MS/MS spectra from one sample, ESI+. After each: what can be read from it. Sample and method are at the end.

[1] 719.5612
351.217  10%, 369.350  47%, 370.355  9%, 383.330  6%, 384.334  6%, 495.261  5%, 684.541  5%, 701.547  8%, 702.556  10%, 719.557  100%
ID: Tentatively the lipid CE 20:5;O3 (C47H74O5, [M+H]+). Confidence 0.53. RT 459 s.
Annotated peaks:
  719.557: C47H75O5+ (precursor)
  701.547: C47H73O4+ (loss of H2O)
  383.330: C27H43O+
  369.350: C27H45+
  351.217: C20H31O5+

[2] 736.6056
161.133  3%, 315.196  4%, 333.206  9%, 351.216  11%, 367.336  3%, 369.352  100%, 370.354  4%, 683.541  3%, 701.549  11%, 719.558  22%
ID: Tentative formulas, best first: C44H82NO7+ (score 0.45, explains 75%). RT 447 s.

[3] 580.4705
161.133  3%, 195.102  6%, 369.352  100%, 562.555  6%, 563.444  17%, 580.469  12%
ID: Tentatively CCCCOc1ccc(C(=O)OC2CCC3(C)C(=CCC4C3CCC3(C)C(C(C)CCCC(C)C)CCC43)C2)cc1 or a related isomer (C38H58O3, [M+NH4]+). Class: Steroids and steroid derivatives. Confidence 0.51. RT 461 s.
Possible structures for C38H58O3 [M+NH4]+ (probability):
  CCCCOc1ccc(C(=O)OC2CCC3(C)C(=CCC4C3CCC3(C)C(C(C)CCCC(C)C)CCC43)C2)cc1 (0.38)
  CC(C)CCCC(C)C1CCC2C3CC=C4CC(OC(=O)c5ccccc5CCCCO)CCC4(C)C3CCC12C (0.07)
  none of these (0.55)
Annotated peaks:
  580.469: C38H62NO3+ (precursor)
  563.444: C38H59O3+ (loss of NH3)
  369.352: C27H45+
  195.102: C11H15O3+

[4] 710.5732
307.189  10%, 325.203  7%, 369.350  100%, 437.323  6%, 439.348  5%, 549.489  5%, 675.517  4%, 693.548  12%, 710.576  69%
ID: Best ion formula, uncertain: C45H76NO5+. Confidence 0.68. RT 463 s.
Annotated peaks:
  710.576: C45H76NO5+ (precursor)
  693.548: C45H73O5+ (loss of NH3)
  549.489: C35H65O4+
  369.350: C27H45+
  325.203: C18H29O5+
  307.189: C18H27O4+

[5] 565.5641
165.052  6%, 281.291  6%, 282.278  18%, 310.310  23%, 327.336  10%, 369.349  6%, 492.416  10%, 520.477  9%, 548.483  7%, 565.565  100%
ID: Best ion formula, uncertain: C36H73N2O2+. Confidence 0.63. RT 466 s.
Possible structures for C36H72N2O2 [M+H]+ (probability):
  N-[2-(hexadecanoylamino)ethyl]octadecanamide, CCCCCCCCCCCCCCCCCC(=O)NCCNC(=O)CCCCCCCCCCCCCCC (0.37)
  N-[4-(hexadecanoylamino)butyl]hexadecanamide, CCCCCCCCCCCCCCCC(=O)NCCCCNC(=O)CCCCCCCCCCCCCCC (0.10)
  none of these (0.53)
Annotated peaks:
  565.565: C36H73N2O2+ (precursor)
  369.349: C22H45N2O2+
  327.336: C20H43N2O+
  310.310: C20H40NO+
  282.278: C18H36NO+

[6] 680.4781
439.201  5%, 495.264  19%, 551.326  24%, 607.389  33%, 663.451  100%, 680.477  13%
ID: Likely Tris(2,4-di-tert-butylphenyl)phosphate, CC(C)(C)c1ccc(OP(=O)(Oc2ccc(C(C)(C)C)cc2C(C)(C)C)Oc2ccc(C(C)(C)C)cc2C(C)(C)C)c(C(C)(C)C)c1 or a close isomer (C42H63O4P, [M+NH4]+). Confidence 0.78. RT 456 s.
Possible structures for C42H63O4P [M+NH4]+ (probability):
  Tris(2,4-di-tert-butylphenyl)phosphate, CC(C)(C)c1ccc(OP(=O)(Oc2ccc(C(C)(C)C)cc2C(C)(C)C)Oc2ccc(C(C)(C)C)cc2C(C)(C)C)c(C(C)(C)C)c1 (0.36)
  tris(3,5-ditert-butylphenyl) phosphate, CC(C)(C)c1cc(OP(=O)(Oc2cc(C(C)(C)C)cc(C(C)(C)C)c2)Oc2cc(C(C)(C)C)cc(C(C)(C)C)c2)cc(C(C)(C)C)c1 (0.04)
  none of these (0.60)
Annotated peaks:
  680.477: C42H67NO4P+ (precursor)
  663.451: C42H64O4P+ (loss of NH3)
  607.389: C38H56O4P+ (loss of C4H11N)
  551.326: C34H48O4P+
  495.264: C30H40O4P+
  439.201: C26H32O4P+

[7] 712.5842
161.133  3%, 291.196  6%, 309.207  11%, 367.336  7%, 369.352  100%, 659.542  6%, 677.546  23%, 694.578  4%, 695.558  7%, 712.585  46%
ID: C45H78NO5+; most likely C45H74O5 as [M+NH4]+. No structure assigned. Confidence 0.82. RT 451 s.
Possible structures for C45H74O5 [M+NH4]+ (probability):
  CCCCCC(O)C=CC1C(O)CC(O)C1CC=CCC(=O)OC1CCC2(C)C(=CCC3C2CCC2(C)C(C(C)CCCC(C)C)CCC32)C1 (0.26)
  none of these (0.74)
Annotated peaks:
  712.585: C45H78NO5+ (precursor)
  695.558: C45H75O5+ (loss of NH3)
  694.578: C45H76NO4+ (loss of H2O)
  677.546: C45H73O4+ (loss of H2O + NH3)
  659.542: C45H71O3+ (loss of 2 H2O + NH3)
  369.352: C27H45+
  367.336: C27H43+
  309.207: C18H29O4+
  291.196: C18H27O3+

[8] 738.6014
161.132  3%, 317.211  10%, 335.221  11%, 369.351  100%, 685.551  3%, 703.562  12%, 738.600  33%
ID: Tentatively CCCCCC(O)C=CC1C(O)CC(=O)C1CC=CCCCC(=O)OC1CCC2(C)C(=CCC3C2CCC2(C)C(C(C)CCCC(C)C)CCC32)C1 or a related isomer (C47H76O5, [M+NH4]+). Confidence 0.51. RT 471 s.
Possible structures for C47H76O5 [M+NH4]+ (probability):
  CCCCCC(O)C=CC1C(O)CC(=O)C1CC=CCCCC(=O)OC1CCC2(C)C(=CCC3C2CCC2(C)C(C(C)CCCC(C)C)CCC32)C1 (0.30)
  none of these (0.70)
Annotated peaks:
  738.600: C47H80NO5+ (precursor)
  703.562: C47H75O4+ (loss of H2O + NH3)
  369.351: C27H45+
  335.221: C20H31O4+
  317.211: C20H29O3+

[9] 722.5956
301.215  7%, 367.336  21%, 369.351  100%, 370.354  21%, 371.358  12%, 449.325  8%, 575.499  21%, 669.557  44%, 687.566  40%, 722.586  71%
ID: Best ion formula, uncertain: C47H78NO4+. What was isolated is the M+2 isotope of that ion. RT 464 s.

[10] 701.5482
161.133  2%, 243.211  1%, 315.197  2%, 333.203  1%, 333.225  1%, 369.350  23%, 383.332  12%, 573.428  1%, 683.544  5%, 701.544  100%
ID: Precursor loses H2O to 683.544. Fragments with one fitting formula: 161.133 C12H17+. RT 451 s.

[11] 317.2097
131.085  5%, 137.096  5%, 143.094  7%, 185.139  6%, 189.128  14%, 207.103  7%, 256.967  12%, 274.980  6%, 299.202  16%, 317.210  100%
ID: C20H29O3+; most likely C20H28O3 as [M+H]+. No structure assigned. RT 468 s.

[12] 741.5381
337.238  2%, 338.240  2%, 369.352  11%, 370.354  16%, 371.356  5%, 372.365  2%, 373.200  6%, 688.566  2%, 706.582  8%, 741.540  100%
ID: Ion formula C47H74NaO5+; adduct and structure open. Another ion of the same compound would help confirm this. RT 451 s.

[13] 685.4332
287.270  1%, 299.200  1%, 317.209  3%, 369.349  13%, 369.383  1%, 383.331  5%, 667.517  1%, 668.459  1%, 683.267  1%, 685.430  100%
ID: [M+Na]+ of C42H63O4P; best candidate, uncertain: Tris(2,4-di-tert-butylphenyl)phosphate, CC(C)(C)c1ccc(OP(=O)(Oc2ccc(C(C)(C)C)cc2C(C)(C)C)Oc2ccc(C(C)(C)C)cc2C(C)(C)C)c(C(C)(C)C)c1. Another ion of the same compound would help confirm this. Confidence 0.62. RT 462 s.

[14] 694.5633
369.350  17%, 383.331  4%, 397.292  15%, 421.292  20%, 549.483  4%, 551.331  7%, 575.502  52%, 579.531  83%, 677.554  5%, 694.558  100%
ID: Likely inorganic or metal-containing ion. A better scan would help confirm this. Confidence 0.73. RT 456 s.

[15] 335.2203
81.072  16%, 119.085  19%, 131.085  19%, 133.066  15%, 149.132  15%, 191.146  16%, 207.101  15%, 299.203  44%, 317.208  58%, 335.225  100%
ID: C20H31O4+; most likely C20H30O4 as [M+H]+. No structure assigned. RT 471 s.

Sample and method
Source: Rattus norvegicus
Feeding state: Fed
Material: plasma
Treatment: caloric restriction 40%
Method: reversed phase LC-QTOF
Genotype: high capacity runner
Time: 52 weeks of diet
Title: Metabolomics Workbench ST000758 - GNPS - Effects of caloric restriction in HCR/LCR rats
